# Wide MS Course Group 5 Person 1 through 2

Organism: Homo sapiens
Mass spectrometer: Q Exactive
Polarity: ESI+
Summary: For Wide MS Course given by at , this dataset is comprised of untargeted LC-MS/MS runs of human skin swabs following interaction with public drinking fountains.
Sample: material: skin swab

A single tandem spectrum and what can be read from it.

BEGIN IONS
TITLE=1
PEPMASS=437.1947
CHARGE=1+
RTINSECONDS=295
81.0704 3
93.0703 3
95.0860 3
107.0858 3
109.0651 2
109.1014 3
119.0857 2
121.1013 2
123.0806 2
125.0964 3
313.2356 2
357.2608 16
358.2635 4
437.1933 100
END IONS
Likely formula C21H34O7 ([M+K]+, ion C21H34KO7+). This scan alone may not settle the call.
Peak formulas, by exact mass: 81.0704 C6H9+; 93.0703 C7H9+; 95.0860 C7H11+; 107.0858 C8H11+; 109.0651 C7H9O+; 109.1014 C8H13+; 119.0857 C9H11+; 121.1013 C9H13+; 437.1933 C21H34KO7+ precursor
